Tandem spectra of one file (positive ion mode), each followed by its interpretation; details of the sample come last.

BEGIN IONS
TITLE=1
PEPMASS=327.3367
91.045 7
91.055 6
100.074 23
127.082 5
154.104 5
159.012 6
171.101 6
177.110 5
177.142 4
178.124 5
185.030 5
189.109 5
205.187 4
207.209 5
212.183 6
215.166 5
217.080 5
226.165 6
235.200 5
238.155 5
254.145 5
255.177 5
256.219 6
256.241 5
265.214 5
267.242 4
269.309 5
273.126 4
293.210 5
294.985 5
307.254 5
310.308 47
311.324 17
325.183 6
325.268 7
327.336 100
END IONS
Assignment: Best ion formula, uncertain: C20H43N2O+. This scan alone may not settle the call. RT = 350 s

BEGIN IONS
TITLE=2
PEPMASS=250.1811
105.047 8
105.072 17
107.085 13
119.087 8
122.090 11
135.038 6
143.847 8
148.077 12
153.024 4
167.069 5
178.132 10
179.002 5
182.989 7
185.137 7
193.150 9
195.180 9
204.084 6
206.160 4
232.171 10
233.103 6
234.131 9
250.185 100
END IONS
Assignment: Mass differences fit H2O to 232.171. Candidate ion formulas, none certain: C15H24NO2+ 0.48; C12H28NO2S+ 0.30. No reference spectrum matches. RT = 278 s

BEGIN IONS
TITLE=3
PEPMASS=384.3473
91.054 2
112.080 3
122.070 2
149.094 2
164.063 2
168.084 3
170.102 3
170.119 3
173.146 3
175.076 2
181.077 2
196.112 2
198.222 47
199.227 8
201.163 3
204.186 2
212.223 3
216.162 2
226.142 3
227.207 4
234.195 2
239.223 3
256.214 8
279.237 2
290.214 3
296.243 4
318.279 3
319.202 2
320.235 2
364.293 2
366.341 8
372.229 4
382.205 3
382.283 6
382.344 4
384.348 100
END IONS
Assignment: Best ion formula, uncertain: C23H46NO3+. Estimated probability 0.87. RT = 305 s.
Annotated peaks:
- 91.054 C7H7+
- 170.119 C9H16NO2+
- 198.222 C13H28N+
- 201.163 C15H21+
- 216.162 C11H22NO3+
- 318.279 C21H36NO+ (C2H10O2 lost)
- 366.341 C23H44NO2+ (H2O lost)
- 384.348 C23H46NO3+ precursor

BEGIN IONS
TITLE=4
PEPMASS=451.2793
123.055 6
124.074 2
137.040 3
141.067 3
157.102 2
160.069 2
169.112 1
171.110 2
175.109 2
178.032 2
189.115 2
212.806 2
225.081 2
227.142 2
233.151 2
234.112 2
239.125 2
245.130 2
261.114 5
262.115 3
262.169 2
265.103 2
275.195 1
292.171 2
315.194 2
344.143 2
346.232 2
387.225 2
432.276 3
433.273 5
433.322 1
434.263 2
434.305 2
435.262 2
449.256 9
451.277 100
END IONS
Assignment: Mass differences fit H2O to 433.273. Formula: undetermined. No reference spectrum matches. RT = 246 s

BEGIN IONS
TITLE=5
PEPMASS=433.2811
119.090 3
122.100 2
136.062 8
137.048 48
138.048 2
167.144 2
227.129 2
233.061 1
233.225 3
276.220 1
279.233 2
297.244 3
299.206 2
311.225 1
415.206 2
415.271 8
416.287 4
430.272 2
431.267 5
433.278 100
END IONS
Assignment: Mass differences fit H2O to 415.271. Candidate ion formulas, none certain: C23H37N4O4+ 0.11. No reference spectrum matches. RT = 295 s

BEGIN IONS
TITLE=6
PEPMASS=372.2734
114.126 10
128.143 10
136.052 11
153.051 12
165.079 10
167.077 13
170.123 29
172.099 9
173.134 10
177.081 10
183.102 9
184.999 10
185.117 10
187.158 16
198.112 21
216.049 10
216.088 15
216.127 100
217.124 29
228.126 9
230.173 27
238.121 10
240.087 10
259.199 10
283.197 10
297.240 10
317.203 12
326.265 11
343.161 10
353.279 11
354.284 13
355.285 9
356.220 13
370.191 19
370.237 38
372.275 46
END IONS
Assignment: Low-mass fragments fit 128.143 C8H18N+, 114.126 C7H16N+. Formula: undetermined. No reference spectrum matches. RT = 266 s

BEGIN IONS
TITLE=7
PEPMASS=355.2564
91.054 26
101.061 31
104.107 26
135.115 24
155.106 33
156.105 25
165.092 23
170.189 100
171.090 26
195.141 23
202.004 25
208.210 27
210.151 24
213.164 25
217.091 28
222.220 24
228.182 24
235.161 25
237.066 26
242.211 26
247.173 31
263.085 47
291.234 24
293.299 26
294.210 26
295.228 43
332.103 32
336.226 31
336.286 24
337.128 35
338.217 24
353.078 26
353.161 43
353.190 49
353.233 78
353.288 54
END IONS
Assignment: Low-mass fragments fit 170.189 C11H24N+, 104.107 C5H14NO+, 101.061 C5H9O2+. Formula: undetermined. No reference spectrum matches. RT = 278 s

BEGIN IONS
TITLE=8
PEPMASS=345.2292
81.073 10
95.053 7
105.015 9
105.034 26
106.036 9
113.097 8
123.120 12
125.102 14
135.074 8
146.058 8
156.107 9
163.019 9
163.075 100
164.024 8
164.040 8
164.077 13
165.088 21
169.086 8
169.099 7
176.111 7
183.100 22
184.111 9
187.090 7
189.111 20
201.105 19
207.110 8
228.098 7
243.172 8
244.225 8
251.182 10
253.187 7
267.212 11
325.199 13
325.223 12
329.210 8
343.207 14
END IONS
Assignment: Mass differences fit HF to 325.223. Formula: undetermined. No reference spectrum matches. RT = 321 s

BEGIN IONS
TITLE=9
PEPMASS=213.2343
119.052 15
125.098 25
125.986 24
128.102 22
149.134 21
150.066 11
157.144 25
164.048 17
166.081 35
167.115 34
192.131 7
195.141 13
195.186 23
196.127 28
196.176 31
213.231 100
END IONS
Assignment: Formula: undetermined. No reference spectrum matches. RT = 255 s

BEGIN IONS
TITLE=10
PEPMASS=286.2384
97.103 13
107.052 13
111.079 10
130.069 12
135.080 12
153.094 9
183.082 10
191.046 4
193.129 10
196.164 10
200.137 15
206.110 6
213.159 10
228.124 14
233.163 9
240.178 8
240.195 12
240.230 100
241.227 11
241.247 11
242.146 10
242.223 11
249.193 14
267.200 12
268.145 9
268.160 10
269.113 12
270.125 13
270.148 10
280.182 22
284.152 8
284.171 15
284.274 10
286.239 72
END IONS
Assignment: Best ion formula, uncertain: C16H32NO3+. RT = 260 s

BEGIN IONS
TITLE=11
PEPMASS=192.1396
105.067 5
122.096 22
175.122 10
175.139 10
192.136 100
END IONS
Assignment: Best ion formula, uncertain: C12H18NO+. This scan alone may not settle the call. RT = 273 s

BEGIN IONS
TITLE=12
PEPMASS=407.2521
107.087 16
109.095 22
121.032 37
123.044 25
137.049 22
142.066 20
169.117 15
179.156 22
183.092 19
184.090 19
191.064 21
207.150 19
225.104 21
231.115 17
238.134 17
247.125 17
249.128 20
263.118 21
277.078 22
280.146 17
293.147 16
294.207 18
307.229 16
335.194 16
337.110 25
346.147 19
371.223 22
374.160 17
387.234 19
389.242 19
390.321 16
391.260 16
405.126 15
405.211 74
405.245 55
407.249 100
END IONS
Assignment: Mass differences fit H2O to 389.242. Low-mass fragments fit 107.087 C8H11+. Formula: undetermined. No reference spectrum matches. RT = 276 s

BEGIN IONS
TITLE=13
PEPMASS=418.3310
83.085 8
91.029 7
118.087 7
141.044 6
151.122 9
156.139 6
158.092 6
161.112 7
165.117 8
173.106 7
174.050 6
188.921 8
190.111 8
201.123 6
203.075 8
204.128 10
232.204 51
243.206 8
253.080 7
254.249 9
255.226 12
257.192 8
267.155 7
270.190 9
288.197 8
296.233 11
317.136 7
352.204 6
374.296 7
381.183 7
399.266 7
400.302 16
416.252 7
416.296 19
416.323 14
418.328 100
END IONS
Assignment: Low-mass fragments fit 118.087 C5H12NO2+, 83.085 C6H11+. Formula: undetermined. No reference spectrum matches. RT = 308 s

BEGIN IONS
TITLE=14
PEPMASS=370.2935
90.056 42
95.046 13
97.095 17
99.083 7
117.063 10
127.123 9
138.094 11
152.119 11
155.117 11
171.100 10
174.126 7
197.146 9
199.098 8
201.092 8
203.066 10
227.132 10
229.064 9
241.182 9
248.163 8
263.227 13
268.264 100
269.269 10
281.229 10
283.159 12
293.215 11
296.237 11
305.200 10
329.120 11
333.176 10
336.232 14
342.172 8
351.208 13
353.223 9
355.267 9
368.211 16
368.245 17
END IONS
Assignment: Best ion formula, uncertain: C21H40NO4+. This scan alone may not settle the call. RT = 311 s

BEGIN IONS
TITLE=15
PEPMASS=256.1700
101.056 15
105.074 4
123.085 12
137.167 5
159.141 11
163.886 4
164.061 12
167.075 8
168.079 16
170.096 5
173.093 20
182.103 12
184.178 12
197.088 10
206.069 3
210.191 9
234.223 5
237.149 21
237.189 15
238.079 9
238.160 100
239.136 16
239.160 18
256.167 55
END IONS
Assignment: Mass differences fit H2O to 238.160. Candidate ion formulas, none certain: C17H22NO+ 0.69. If right, neutral C17H21NO, [M+H]+. If C17H22NO+: peaks explained: 238.160 C17H20N+, 170.096 C12H12N+, 168.079 C12H10N+. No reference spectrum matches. RT = 270 s

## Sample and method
Source: Homo sapiens
Instrument: maXis
Preparation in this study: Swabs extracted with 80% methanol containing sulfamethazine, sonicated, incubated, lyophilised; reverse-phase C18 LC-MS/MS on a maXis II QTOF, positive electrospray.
Run details: extract: 80% methanol; clinical group: deceased; treatment: decomposition of donor body outdoors; method: reverse phase C18, positive ESI, maXis II; material: skin swab
Dataset: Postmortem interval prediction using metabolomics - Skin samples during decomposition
